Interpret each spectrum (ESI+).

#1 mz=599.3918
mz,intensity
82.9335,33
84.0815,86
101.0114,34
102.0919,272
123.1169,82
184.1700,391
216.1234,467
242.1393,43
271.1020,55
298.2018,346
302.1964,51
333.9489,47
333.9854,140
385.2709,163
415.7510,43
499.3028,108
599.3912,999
Low-mass fragments fit 123.1169 C9H15+, 102.0919 C5H12NO+, 84.0815 C5H10N+. Commonly read as 84.0815 (lysine or pipecolate immonium), though other structures fit. Candidate ion formulas, none certain: C31H55N2O9+ (82% of fragment height). Retention time: 116 s.

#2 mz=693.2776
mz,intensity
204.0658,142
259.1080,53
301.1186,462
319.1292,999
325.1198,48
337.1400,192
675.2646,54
C35H41N4O11+; most likely C35H40N4O11 as [M+H]+. No structure assigned. Retention time: 284 s.
Candidates for C35H40N4O11 [M+H]+, with the chance of each: COC(=O)C1C(=O)c2c([nH]c(Cc3[nH]c(C=O)c(C)c3CCO)c2C)C1c1[nH]c(C=C2NC(=O)C(C(O)CO)=C2CO)c(C)c1CCC(=O)O (in silico): 11%; something else: 89%
Assigned peaks: 204.0658 = C11H10NO3+; 259.1080 = C14H15N2O3+; 301.1186 = C16H17N2O4+; 319.1292 = C16H19N2O5+; 325.1198 = C18H17N2O4+; 337.1400 = C16H21N2O6+; 675.2646 = C35H39N4O10+ loss of H2O

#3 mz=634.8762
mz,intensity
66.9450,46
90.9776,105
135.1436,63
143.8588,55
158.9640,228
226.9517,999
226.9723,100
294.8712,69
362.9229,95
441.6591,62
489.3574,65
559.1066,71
Reads as inorganic or metal-containing ion. Retention time: 107 s.

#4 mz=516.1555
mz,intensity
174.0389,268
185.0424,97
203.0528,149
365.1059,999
Ion formula probably C18H30NO16+. This ion alone may not settle the call. Retention time: 112 s.

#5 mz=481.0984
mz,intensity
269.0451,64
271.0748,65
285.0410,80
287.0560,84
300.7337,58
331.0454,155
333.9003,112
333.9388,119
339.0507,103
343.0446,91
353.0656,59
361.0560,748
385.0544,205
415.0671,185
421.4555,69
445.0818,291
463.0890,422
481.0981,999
C21H21O13+; most likely C21H20O13 as [M+H]+. No structure assigned. Retention time: 222 s.
Candidates for C21H20O13 [M+H]+, with the chance of each: O=c1c(O)c(-c2cc(O)c(O)cc2O)oc2cc(O)c(C3OC(CO)C(O)C(O)C3O)c(O)c12: 6%; O=c1c(O)c(-c2ccc(O)c(O)c2)oc2cc(O)c(C3(O)OC(CO)C(O)C(O)C3O)c(O)c12: 6%; O=c1c(O)c(-c2cc(O)c(O)c(O)c2)oc2cc(O)c(C3OC(CO)C(O)C(O)C3O)c(O)c12: 5%; O=c1cc(-c2c(O)c(O)cc(O)c2O)oc2cc(O)c(C3OC(CO)C(O)C(O)C3O)c(O)c12: 3%; something else: 80%
Assigned peaks: 269.0451 = C15H9O5+; 271.0748 = C19H11O2+; 285.0410 = C15H9O6+; 287.0560 = C15H11O6+; 331.0454 = C16H11O8+; 339.0507 = C18H11O7+; 343.0446 = C17H11O8+; 353.0656 = C19H13O7+; 361.0560 = C17H13O9+; 385.0544 = C19H13O9+ loss of C2H8O4; 415.0671 = C20H15O10+ loss of CH6O3; 463.0890 = C21H19O12+ loss of H2O; 481.0981 = C21H21O13+ precursor

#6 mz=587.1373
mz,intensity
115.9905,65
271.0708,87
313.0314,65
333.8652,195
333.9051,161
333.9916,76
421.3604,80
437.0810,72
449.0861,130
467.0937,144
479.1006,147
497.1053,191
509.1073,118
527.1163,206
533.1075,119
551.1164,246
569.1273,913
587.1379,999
Tentatively Schaftoside, O=c1cc(-c2ccc(O)cc2)oc2c(C3OCC(O)C(O)C3O)c(O)c(C3OC(CO)C(O)C(O)C3O)c(O)c12 (C26H28O14, [M+Na]+). Retention time: 242 s.
Candidates for C26H28O14 [M+Na]+, with the chance of each: Schaftoside, O=c1cc(-c2ccc(O)cc2)oc2c(C3OCC(O)C(O)C3O)c(O)c(C3OC(CO)C(O)C(O)C3O)c(O)c12: 60%; Isoschaftoside, O=c1cc(-c2ccc(O)cc2)oc2c(C3OC(CO)C(O)C(O)C3O)c(O)c(C3OCC(O)C(O)C3O)c(O)c12: 11%; COc1ccc(-c2cc(=O)c3c(O)c(C4OCC(O)C(O)C4O)c(O)c(C4OCC(O)C(O)C4O)c3o2)cc1O: 3%; something else: 26%
Assigned peaks: 313.0314 = C14H10NaO7+; 467.0937 = C22H20NaO10+; 497.1053 = C23H22NaO11+ loss of C3H6O3; 527.1163 = C24H24NaO12+ loss of C2H4O2; 569.1273 = C26H26NaO13+ loss of H2O; 587.1379 = C26H28NaO14+ precursor

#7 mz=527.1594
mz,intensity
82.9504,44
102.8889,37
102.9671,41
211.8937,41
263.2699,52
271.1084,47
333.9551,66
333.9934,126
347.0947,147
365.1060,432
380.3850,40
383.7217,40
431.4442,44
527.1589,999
C18H32NaO16+; most likely C18H32O16 as [M+Na]+. No structure assigned. Class: Organooxygen compounds. Retention time: 111 s.
Candidates for C18H32O16 [M+Na]+, with the chance of each: Melezitose, OCC1OC(OC2C(O)C(CO)OC2(CO)OC2OC(CO)C(O)C(O)C2O)C(O)C(O)C1O: 13%; something else: 87%
Assigned peaks: 347.0947 = C12H20NaO10+; 365.1060 = C12H22NaO11+; 527.1589 = C18H32NaO16+ precursor

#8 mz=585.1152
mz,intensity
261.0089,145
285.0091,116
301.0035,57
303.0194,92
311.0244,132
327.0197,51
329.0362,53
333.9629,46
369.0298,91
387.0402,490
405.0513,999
Precursor loses C6H12O6 to 405.0513, C12H20O10 to 261.0089. Candidate ion formulas, none certain: C18H25N4O18+ (100% of fragment height). Retention time: 111 s.

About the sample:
Source: Mucuna pruriens
Acquired on: Orbitrap Fusion
Material: stem
Setting: botanical garden, adult live plants
Project: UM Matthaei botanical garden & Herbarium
Keywords: Plant peptides
